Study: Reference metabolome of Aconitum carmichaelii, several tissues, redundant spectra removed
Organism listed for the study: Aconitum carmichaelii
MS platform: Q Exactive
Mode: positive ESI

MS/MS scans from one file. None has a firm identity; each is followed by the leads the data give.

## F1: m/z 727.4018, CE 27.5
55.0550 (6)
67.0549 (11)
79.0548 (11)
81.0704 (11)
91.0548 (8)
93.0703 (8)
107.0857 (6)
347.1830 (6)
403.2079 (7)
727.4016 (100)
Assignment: Tentative formulas, best first: C34H64O14P+ (score 0.23, explains 95%). Small ions: 107.0857 C8H11+, 93.0703 C7H9+, 91.0548 C7H7+, 81.0704 C6H9+, 79.0548 C6H7+, 67.0549 C5H7+, 55.0550 C4H7+. Often a marker: 91.0548 (benzyl or tropylium); isomers are possible.

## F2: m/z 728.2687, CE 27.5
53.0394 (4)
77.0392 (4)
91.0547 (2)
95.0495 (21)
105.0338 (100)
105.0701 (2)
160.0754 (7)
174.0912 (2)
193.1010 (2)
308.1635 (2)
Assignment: Tentative formulas, best first: C40H42NO12+ (score 0.39, explains 89%). Small ions: 95.0495 C6H7O+.

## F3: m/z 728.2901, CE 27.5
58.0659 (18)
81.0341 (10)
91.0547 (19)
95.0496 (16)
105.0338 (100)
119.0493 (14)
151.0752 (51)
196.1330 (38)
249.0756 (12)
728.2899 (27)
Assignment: Tentative formulas, best first: C37H46NO14+ (score 0.36, explains 97%). Small ions: 95.0496 C6H7O+, 91.0547 C7H7+, 81.0341 C5H5O+, 58.0659 C3H8N+. Often a marker: 91.0547 (benzyl or tropylium); isomers are possible.

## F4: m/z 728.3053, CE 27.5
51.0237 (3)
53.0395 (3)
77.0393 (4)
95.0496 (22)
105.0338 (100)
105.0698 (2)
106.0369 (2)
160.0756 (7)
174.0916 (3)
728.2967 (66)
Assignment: Tentative formulas, best first: C41H46NO11+ (score 0.34, explains 89%); C29H50N3O18+ (score 0.08, explains 93%). Small ions: 95.0496 C6H7O+.

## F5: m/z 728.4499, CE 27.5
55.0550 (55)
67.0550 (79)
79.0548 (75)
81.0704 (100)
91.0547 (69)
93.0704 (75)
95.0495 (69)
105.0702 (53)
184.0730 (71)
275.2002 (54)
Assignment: Tentative formulas, best first: C38H67NO10P+ (score 0.60, explains 95%). The first would be C38H66NO10P as [M+H]+. If C38H67NO10P+: peaks explained: 275.2002 C18H27O2+, 184.0730 C5H15NO4P+, 105.0702 C8H9+, 95.0495 C6H7O+, 93.0704 C7H9+, 91.0547 C7H7+, 81.0704 C6H9+, 79.0548 C6H7+, 67.0550 C5H7+, 55.0550 C4H7+.

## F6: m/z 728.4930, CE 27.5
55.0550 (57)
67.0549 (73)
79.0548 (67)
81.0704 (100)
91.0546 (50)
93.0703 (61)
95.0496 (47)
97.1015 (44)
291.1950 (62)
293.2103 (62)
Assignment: Tentative formulas, best first: C39H70NO11+ (score 0.53, explains 95%). If C39H70NO11+: peaks explained: 293.2103 C18H29O3+, 291.1950 C18H27O3+, 97.1015 C7H13+, 95.0496 C6H7O+, 93.0703 C7H9+, 91.0546 C7H7+, 81.0704 C6H9+, 79.0548 C6H7+, 67.0549 C5H7+, 55.0550 C4H7+.

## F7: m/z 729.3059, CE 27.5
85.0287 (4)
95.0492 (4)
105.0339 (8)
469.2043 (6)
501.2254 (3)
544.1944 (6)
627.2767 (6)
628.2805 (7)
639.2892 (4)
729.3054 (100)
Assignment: Small ions: 95.0492 C6H7O+, 85.0287 C4H5O2+.

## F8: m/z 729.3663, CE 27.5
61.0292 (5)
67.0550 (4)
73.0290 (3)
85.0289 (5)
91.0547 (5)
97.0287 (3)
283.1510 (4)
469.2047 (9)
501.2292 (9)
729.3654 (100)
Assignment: Tentative formulas, best first: C34H58NaO15+ (score 0.31, explains 100%). Small ions: 97.0287 C5H5O2+, 91.0547 C7H7+, 85.0289 C4H5O2+, 73.0290 C3H5O2+, 67.0550 C5H7+, 61.0292 C2H5O2+. Often a marker: 91.0547 (benzyl or tropylium); isomers are possible.

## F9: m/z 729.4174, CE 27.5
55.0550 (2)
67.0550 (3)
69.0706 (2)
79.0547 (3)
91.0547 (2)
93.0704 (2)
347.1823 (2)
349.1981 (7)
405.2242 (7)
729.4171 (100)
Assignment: Tentative formulas, best first: C39H62NaO11+ (score 0.26, explains 100%). Small ions: 93.0704 C7H9+, 91.0547 C7H7+, 79.0547 C6H7+, 69.0706 C5H9+, 67.0550 C5H7+, 55.0550 C4H7+. Often a marker: 91.0547 (benzyl or tropylium); isomers are possible.

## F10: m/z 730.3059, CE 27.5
94.0654 (6) = C6H8N+
95.0496 (10) = C6H7O+
105.0338 (67) = C7H5O+
338.1746 (25) = C21H24NO3+
342.2059 (8) = C21H28NO3+
464.2492 (5) = C21H38NO10+
496.2776 (5)
524.2643 (12) = C30H38NO7+
556.2896 (28) = C31H42NO8+
730.3053 (100) = precursor
Assignment: Ion C37H48NO14+, likely [M+H]+ of C37H47NO14; structure open.

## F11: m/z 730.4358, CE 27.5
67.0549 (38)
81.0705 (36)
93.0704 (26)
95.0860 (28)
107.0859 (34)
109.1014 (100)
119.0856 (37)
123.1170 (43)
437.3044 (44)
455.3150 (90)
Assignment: Small ions: 123.1170 C9H15+, 119.0856 C9H11+, 109.1014 C8H13+, 107.0859 C8H11+, 95.0860 C7H11+, 93.0704 C7H9+, 81.0705 C6H9+, 67.0549 C5H7+.

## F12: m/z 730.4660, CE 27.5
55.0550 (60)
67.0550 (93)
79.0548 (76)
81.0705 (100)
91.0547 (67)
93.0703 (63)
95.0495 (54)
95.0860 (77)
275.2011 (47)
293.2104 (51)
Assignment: Small ions: 95.0860 C7H11+, 95.0495 C6H7O+, 93.0703 C7H9+, 91.0547 C7H7+, 81.0705 C6H9+, 79.0548 C6H7+, 67.0550 C5H7+. Often a marker: 91.0547 (benzyl or tropylium); isomers are possible.

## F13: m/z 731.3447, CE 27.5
69.0822 (2)
105.0338 (2) = C7H5O+
203.0531 (2) = C6H12NaO6+
259.0775 (2)
365.1047 (4) = C12H22NaO11+
407.2398 (3) = C21H36NaO6+
441.2102 (2) = C20H34NaO9+
569.2921 (16) = C27H46NaO11+
603.2578 (3)
731.3453 (100) = precursor
Assignment: Ion C33H56NaO16+, likely [M+Na]+ of C33H56O16; structure open.

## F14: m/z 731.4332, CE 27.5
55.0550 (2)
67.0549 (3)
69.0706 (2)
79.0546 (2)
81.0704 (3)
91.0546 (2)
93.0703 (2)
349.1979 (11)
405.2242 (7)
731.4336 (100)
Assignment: Tentative formulas, best first: C39H64NaO11+ (score 0.26, explains 100%). Small ions: 93.0703 C7H9+, 91.0546 C7H7+, 81.0704 C6H9+, 79.0546 C6H7+, 69.0706 C5H9+, 67.0549 C5H7+, 55.0550 C4H7+.

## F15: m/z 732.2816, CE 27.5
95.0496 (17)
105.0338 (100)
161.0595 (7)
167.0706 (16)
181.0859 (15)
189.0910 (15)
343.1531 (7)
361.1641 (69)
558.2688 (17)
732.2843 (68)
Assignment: Tentative formulas, best first: C29H51NO18P+ (score 0.20, explains 100%). Small ions: 95.0496 C6H7O+.
